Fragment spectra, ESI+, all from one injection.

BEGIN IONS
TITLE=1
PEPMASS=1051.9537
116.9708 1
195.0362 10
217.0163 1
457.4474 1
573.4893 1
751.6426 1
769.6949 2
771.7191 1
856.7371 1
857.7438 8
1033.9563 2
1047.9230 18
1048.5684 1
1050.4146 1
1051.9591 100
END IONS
Best ion formula, uncertain: C69H127O6+. This ion alone may not settle the call. RT = 716 s

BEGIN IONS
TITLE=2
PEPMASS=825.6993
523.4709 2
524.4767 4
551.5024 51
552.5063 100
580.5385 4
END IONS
Best ion formula, uncertain: C53H93O6+. RT = 738 s

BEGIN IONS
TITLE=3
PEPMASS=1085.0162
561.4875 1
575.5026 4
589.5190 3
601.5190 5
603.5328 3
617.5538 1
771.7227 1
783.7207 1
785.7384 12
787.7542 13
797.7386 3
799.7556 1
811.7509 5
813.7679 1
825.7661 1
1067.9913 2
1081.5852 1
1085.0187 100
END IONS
Best ion formula, uncertain: C70H134NO6+. RT = 744 s.
Fragment ions: m/z 601.5190 C39H69O4+; m/z 603.5328 C39H71O4+; m/z 617.5538 C40H73O4+; m/z 783.7207 C52H95O4+; m/z 785.7384 C52H97O4+; m/z 787.7542 C52H99O4+; m/z 797.7386 C53H97O4+; m/z 799.7556 C53H99O4+; m/z 811.7509 C54H99O4+; m/z 813.7679 C54H101O4+; m/z 825.7661 C55H101O4+; m/z 1067.9913 C70H131O6+ loss of NH3; m/z 1085.0187 C70H134NO6+ (precursor)

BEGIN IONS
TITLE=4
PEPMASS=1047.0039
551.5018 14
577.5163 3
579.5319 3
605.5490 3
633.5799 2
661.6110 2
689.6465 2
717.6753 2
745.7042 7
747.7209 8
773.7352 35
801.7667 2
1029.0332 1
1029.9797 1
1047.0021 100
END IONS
C67H132NO6+; most likely C67H128O6 as [M+NH4]+. No structure assigned. RT = 748 s.
Fragment ions: m/z 577.5163 C37H69O4+; m/z 579.5319 C37H71O4+; m/z 605.5490 C39H73O4+; m/z 633.5799 C41H77O4+; m/z 661.6110 C43H81O4+; m/z 689.6465 C45H85O4+; m/z 717.6753 C47H89O4+; m/z 745.7042 C49H93O4+; m/z 747.7209 C49H95O4+; m/z 773.7352 C51H97O4+; m/z 801.7667 C53H101O4+; m/z 1047.0021 C67H132NO6+ (precursor)

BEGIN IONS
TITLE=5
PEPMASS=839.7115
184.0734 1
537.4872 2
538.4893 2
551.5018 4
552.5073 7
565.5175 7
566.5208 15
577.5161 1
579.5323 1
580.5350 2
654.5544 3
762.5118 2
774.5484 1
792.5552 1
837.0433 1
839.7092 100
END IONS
Best ion formula, uncertain: C54H95O6+. RT = 765 s

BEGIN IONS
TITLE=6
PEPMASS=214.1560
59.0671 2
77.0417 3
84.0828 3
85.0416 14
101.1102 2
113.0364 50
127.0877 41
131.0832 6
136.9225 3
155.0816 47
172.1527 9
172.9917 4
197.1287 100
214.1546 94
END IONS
Best ion formula, uncertain: C10H20N3O2+. A better scan would help confirm this. RT = 788 s.
Fragment ions: m/z 127.0877 C6H11N2O+ loss of C4H9NO; m/z 155.0816 C7H11N2O2+ loss of C3H9N; m/z 197.1287 C10H17N2O2+ loss of NH3; m/z 214.1546 C10H20N3O2+ (precursor)

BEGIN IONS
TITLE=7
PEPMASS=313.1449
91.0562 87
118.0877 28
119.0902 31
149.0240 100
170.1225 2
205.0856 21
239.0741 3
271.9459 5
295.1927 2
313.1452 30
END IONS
Best ion formula, uncertain: C19H21O4+. The call may need more than this one scan. RT = 791 s

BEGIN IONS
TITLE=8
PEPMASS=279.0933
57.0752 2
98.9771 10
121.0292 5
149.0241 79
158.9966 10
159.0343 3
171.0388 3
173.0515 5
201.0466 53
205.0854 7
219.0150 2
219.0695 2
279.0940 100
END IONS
Ion formula C18H16OP+; adduct and structure open. RT = 817 s

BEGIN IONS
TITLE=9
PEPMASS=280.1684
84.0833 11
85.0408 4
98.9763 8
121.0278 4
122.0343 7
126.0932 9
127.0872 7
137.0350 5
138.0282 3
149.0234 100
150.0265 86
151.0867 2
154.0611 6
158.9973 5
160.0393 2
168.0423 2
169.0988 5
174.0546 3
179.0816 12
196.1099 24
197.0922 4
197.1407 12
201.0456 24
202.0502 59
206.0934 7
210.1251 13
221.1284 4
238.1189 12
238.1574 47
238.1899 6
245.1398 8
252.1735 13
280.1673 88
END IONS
Losses from the precursor: CO to 252.1735, C2H2O to 238.1574. RT = 822 s

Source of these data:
Organism: Rattus norvegicus
Method: QTOF positive mode
Material: mammary gland fat pad
Project: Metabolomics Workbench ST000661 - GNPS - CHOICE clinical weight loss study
